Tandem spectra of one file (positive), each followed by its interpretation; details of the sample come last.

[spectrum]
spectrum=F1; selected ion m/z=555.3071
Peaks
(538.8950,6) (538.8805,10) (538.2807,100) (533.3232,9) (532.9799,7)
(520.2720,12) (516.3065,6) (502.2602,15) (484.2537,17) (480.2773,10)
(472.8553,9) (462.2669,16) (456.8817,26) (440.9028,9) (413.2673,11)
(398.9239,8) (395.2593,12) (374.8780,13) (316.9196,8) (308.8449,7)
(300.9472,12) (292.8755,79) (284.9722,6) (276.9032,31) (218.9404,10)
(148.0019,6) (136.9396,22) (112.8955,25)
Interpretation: Composition C26H48N2NaO7S+; not identified further. Another ion of the same compound would help confirm this. Eluted at 22 s.

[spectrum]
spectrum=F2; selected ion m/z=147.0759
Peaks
(147.0768,38) [C5H11N2O3+ precursor] (132.0770,36) (130.0497,100) [C5H8NO3+] (105.9956,4) (102.0535,5)
(84.0453,97) [C4H6NO+] (56.0522,22)
Interpretation: [M+H]+ of C5H10N2O3, probably Glutamine, NC(=O)CCC(N)C(=O)O. Class: Carboxylic acids and derivatives. Eluted at 21 s.
Possible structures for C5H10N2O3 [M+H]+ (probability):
Glutamine, NC(=O)CCC(N)C(=O)O 0.89
something else 0.11

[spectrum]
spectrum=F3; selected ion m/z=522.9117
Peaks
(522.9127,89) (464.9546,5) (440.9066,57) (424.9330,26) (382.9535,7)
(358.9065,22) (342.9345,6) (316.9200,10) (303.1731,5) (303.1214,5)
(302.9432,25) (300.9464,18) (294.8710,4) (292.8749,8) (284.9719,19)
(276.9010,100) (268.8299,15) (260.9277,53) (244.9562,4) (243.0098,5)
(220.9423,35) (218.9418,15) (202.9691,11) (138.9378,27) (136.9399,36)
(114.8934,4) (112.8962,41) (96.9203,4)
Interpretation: Likely inorganic or metal-containing ion. Eluted at 24 s.

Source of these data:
Species: Mus musculus
Material: plasma
Treatment: maternal control diet plus BPA
Time: 10 months
Project: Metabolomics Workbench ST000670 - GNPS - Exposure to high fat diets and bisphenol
